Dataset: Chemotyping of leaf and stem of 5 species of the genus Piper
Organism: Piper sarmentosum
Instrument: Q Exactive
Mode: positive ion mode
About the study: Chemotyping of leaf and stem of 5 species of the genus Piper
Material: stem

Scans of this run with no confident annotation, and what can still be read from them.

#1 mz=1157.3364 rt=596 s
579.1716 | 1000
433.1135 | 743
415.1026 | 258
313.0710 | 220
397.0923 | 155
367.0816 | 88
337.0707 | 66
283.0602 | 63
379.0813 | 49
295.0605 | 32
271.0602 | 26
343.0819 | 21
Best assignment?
The ion is C54H61O28+. Class: Flavonoids. (p = 1.00).
Fragment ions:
  283.0602 C16H11O5+
  313.0710 C17H13O6+
  337.0707 C19H13O6+
  367.0816 C20H15O7+
  379.0813 C21H15O7+
  397.0923 C21H17O8+
  415.1026 C21H19O9+
  433.1135 C21H21O10+

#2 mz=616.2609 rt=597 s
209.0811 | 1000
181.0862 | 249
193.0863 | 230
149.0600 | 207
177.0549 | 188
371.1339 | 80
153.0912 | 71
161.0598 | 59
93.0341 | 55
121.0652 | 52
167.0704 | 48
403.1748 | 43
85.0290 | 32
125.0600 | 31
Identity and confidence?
[M+NH4]+ of C28H38O14; a weak lead is COc1cc(C=CCO)cc(OC)c1OC(CO)C(O)c1cc(OC)c(OC2OC(CO)C(O)C(O)C2O)c(OC)c1 or something close to it. Class: Lignan glycosides. (p = 0.52).
Possible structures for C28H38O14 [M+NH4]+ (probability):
  COc1cc(C=CCO)cc(OC)c1OC(CO)C(O)c1cc(OC)c(OC2OC(CO)C(O)C(O)C2O)c(OC)c1 (0.11)
  COc1cc(C(O)C(COC2OC(CO)C(O)C(O)C2O)Oc2c(OC)cc(C=CCO)cc2OC)cc(OC)c1O (0.09)
  COc1cc(C(O)C(CO)Oc2c(OC)cc(C=CCOC3OC(CO)C(O)C(O)C3O)cc2OC)cc(OC)c1O (0.04)
  COc1cc(C(O)C(COC2C(O)OC(CO)C(O)C2O)Oc2c(OC)cc(C=CCO)cc2OC)cc(OC)c1O (0.03)
  not listed (0.73)
Fragment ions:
  93.0341 C6H5O+
  121.0652 C8H9O+
  149.0600 C9H9O2+
  153.0912 C9H13O2+
  161.0598 C10H9O2+
  167.0704 C9H11O3+
  177.0549 C10H9O3+
  181.0862 C10H13O3+
  193.0863 C11H13O3+
  209.0811 C11H13O4+
  371.1339 C17H23O9+
  403.1748 C22H27O7+

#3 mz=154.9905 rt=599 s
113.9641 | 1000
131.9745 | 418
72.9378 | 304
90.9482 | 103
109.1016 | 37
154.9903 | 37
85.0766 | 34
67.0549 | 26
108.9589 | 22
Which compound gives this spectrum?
Likely inorganic or metal-containing ion. (p = 0.80)

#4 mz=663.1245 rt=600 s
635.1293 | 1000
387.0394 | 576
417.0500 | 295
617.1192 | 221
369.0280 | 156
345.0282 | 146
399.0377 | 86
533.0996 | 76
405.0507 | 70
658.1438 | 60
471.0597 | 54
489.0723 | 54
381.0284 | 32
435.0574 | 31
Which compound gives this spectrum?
Losses from the precursor: CO to 635.1293, CH2O2 to 617.1192.

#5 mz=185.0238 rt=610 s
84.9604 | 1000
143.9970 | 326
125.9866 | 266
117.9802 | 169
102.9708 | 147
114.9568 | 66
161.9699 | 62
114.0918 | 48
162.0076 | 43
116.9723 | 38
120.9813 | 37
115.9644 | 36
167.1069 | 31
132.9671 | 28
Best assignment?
Likely inorganic or metal-containing ion. (p = 0.80)

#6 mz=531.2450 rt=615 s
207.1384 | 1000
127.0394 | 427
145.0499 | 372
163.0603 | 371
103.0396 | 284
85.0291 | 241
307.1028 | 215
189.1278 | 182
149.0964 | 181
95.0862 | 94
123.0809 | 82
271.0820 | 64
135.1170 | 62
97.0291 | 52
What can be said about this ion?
Ion C25H39O12+, likely [M+H]+ of C25H38O12; structure open. (p = 0.80).
Fragment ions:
  85.0291 C4H5O2+
  95.0862 C7H11+
  97.0291 C5H5O2+
  103.0396 C4H7O3+
  123.0809 C8H11O+
  127.0394 C6H7O3+
  135.1170 C10H15+
  145.0499 C6H9O4+
  149.0964 C10H13O+
  163.0603 C6H11O5+
  189.1278 C13H17O+
  207.1384 C13H19O2+
  271.0820 C12H15O7+
  307.1028 C12H19O9+

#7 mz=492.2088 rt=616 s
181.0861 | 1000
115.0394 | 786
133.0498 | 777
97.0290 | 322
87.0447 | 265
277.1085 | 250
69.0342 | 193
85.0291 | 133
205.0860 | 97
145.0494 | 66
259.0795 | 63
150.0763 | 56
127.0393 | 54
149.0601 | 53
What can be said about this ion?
[M+NH4]+ of C21H30O12; a weak lead is C=CCc1cc(OC)c(O)c(OC2OC(COC3OCC(O)(CO)C3O)C(O)C(O)C2O)c1 or something close to it. Class: Organooxygen compounds. (p = 0.52).
Fragment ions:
  69.0342 C4H5O+
  85.0291 C4H5O2+
  87.0447 C4H7O2+
  97.0290 C5H5O2+
  115.0394 C5H7O3+
  127.0393 C6H7O3+
  133.0498 C5H9O4+
  145.0494 C6H9O4+
  149.0601 C9H9O2+
  150.0763 C5H12NO4+
  181.0861 C10H13O3+
  205.0860 C12H13O3+

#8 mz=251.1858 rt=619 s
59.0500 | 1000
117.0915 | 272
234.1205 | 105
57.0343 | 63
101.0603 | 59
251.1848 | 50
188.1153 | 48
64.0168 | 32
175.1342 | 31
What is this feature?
[M+H]+ of C12H26O5; a weak lead is Tetrapropylene glycol, CC(O)COC(C)COC(C)COC(C)CO or something close to it. Class: Organooxygen compounds. (p = 0.51).
Possible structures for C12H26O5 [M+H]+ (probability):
  Tetrapropylene glycol, CC(O)COC(C)COC(C)COC(C)CO (0.33)
  CC(O)COCC(C)OC(C)COCC(C)O (0.07)
  1-[2-[2-(2-hydroxypropoxy)propoxy]propoxy]propan-2-ol, CC(O)COCC(C)OCC(C)OCC(C)O (0.06)
  3-[3-[3-(3-hydroxypropoxy)propoxy]propoxy]propan-1-ol, OCCCOCCCOCCCOCCCO (0.04)
  not listed (0.50)
Fragment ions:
  57.0343 C3H5O+
  59.0500 C3H7O+
  101.0603 C5H9O2+
  117.0915 C6H13O2+
  251.1848 C12H27O5+ (precursor)

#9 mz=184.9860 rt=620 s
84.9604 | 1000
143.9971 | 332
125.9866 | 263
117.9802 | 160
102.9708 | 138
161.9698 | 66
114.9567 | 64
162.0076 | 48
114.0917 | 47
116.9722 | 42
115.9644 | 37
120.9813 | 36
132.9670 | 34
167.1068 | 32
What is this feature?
Likely inorganic or metal-containing ion. (p = 0.80)

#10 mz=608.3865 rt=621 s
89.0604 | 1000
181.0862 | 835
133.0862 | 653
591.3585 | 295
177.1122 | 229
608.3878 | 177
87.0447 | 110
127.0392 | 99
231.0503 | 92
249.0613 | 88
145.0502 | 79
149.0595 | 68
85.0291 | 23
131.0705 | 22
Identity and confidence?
[M+NH4]+ of C26H54O14, probably HO-PEG13-OH, OCCOCCOCCOCCOCCOCCOCCOCCOCCOCCOCCOCCOCCO. Class: Organooxygen compounds. (p = 0.70).
Possible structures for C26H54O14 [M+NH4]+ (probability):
  HO-PEG13-OH, OCCOCCOCCOCCOCCOCCOCCOCCOCCOCCOCCOCCOCCO (0.70)
  not listed (0.30)
Fragment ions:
  87.0447 C4H7O2+
  89.0604 C4H9O2+ (*CCOCCO)
  127.0392 C6H7O3+
  133.0862 C6H13O3+ (*CCOCCOCCO)
  145.0502 C6H9O4+
  149.0595 C9H9O2+
  177.1122 C8H17O4+ (*CCOCCOCCOCCO)
  181.0862 C10H13O3+
  231.0503 C9H11O7+
  249.0613 C9H13O8+
  591.3585 C26H55O14+ (loss of NH3)
  608.3878 C26H58NO14+ (precursor)

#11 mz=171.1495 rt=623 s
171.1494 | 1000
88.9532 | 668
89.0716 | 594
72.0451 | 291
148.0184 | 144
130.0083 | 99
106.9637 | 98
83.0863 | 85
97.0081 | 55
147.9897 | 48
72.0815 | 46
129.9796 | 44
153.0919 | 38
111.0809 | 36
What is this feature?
The ion is C9H19N2O+.

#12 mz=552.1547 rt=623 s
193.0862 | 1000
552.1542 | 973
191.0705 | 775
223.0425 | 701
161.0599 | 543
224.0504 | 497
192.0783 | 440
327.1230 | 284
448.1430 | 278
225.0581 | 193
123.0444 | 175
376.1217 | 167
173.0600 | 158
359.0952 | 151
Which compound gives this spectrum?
Losses from the precursor: C6H8O6 to 376.1217. By mass alone: 123.0444 C7H7O2+. Candidate ion formulas, none certain: C25H30NO11S+ 0.36.

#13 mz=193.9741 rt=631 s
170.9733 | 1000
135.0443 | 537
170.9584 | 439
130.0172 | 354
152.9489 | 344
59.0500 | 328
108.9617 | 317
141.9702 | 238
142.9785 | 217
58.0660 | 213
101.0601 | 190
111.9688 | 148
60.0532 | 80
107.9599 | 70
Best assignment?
No confident match or formula.

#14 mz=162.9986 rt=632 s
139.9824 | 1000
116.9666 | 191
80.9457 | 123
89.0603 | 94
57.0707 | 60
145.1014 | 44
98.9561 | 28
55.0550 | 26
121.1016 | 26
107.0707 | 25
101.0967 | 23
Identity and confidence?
Likely inorganic or metal-containing ion. (p = 0.80)

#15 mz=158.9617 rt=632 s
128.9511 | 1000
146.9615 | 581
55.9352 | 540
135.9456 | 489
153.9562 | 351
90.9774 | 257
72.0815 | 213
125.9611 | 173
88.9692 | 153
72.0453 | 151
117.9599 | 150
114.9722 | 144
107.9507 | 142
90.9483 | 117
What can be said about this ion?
Likely inorganic or metal-containing ion. (p = 0.80)

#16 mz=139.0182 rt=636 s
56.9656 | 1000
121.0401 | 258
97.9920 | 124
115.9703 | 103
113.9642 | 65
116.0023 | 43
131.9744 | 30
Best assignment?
Likely calcium adduct ion: CaC4H7N2O+. (p = 0.92)

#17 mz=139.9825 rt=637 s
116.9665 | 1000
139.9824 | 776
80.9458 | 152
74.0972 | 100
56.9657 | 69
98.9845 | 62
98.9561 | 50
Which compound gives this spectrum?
Likely inorganic or metal-containing ion. (p = 0.80)

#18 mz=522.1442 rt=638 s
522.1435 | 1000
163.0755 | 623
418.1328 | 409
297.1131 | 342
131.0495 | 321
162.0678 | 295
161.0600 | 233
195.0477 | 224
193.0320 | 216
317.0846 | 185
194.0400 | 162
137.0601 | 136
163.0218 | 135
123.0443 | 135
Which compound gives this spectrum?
Candidate ion formulas, none certain: C24H28NO10S+ 0.86. If C24H28NO10S+: fragments: 418.1328 C21H24NO6S+, 317.0846 C17H17O4S+, 297.1131 C18H17O4+, 195.0477 C10H11O2S+, 193.0320 C10H9O2S+, 163.0755 C10H11O2+, 163.0218 C9H7OS+, 161.0600 C10H9O2+, 137.0601 C8H9O2+, 131.0495 C9H7O+, 123.0443 C7H7O2+.

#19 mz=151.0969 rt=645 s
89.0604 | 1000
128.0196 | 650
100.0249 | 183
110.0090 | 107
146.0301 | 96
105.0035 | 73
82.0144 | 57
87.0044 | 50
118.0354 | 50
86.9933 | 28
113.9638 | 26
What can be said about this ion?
[M+H]+ of C6H14O4, probably Triethylene glycol, OCCOCCOCCO. Class: Organooxygen compounds. (p = 0.80).
Possible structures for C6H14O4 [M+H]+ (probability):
  Triethylene glycol, OCCOCCOCCO (0.80)
  not listed (0.20)
Fragment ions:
  89.0604 C4H9O2+ (*CCOCCO)

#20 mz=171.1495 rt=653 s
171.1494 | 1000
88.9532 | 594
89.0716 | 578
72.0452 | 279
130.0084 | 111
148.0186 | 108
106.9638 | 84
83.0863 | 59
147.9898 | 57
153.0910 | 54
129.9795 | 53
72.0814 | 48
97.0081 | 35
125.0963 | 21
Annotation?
The ion is C9H19N2O+.

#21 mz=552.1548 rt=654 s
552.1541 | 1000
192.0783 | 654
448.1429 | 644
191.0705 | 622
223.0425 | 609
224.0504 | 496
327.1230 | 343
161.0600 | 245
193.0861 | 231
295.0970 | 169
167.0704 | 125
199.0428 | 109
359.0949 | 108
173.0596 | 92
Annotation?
Candidate ion formulas, none certain: C25H30NO11S+ 0.35.

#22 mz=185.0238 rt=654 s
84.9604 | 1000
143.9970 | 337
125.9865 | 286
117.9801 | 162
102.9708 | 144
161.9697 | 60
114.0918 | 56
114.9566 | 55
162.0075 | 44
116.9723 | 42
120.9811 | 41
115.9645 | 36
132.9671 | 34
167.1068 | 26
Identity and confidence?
Likely inorganic or metal-containing ion. (p = 0.80)

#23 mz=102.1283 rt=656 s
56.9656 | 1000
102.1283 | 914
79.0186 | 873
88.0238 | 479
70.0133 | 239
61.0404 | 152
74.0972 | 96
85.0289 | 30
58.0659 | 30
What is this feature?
Tentative composition C6H16N+. The call may need more than this one scan. Much of the strong signal is not assigned to this ion.

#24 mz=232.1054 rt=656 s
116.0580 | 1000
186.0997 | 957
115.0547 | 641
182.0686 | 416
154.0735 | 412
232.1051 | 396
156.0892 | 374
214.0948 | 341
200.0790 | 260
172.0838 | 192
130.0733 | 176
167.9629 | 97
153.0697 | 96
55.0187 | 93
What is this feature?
The ion is C14H15O3+. What was isolated is the M+1 isotope of that ion.

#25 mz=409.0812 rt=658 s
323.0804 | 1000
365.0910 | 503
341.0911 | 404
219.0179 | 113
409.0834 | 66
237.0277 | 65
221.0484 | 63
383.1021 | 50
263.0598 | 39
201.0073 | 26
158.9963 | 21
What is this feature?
Losses from the precursor: CO2 to 365.0910, C3H2O3 to 323.0804.

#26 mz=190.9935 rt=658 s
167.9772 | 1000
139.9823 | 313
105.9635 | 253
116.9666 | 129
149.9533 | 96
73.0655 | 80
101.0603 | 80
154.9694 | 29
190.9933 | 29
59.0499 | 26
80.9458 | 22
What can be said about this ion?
Likely inorganic or metal-containing ion. (p = 0.80)

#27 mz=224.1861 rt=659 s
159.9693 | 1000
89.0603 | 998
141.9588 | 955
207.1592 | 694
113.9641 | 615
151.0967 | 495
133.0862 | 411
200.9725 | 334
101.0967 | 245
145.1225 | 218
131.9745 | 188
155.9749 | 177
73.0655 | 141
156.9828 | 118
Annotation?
The ion is C10H26NO4+. Much of the strong signal is not assigned to this ion.

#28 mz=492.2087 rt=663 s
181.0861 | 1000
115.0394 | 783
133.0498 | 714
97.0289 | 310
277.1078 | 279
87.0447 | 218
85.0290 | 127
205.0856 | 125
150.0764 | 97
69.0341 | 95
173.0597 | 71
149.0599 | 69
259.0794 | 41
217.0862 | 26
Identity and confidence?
[M+NH4]+ of C21H30O12; a weak lead is C=CCc1cc(OC)c(O)c(OC2OC(COC3OCC(O)(CO)C3O)C(O)C(O)C2O)c1 or something close to it. Class: Organooxygen compounds. (p = 0.52).
Fragment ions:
  69.0341 C4H5O+
  85.0290 C4H5O2+
  87.0447 C4H7O2+
  97.0289 C5H5O2+
  115.0394 C5H7O3+
  133.0498 C5H9O4+
  149.0599 C9H9O2+
  150.0764 C5H12NO4+
  173.0597 C11H9O2+
  181.0861 C10H13O3+
  205.0856 C12H13O3+

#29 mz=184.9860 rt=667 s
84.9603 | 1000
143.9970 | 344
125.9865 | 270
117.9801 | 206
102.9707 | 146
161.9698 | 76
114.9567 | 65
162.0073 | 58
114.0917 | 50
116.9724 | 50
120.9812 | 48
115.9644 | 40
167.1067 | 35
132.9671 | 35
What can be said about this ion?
Likely inorganic or metal-containing ion. (p = 0.80)
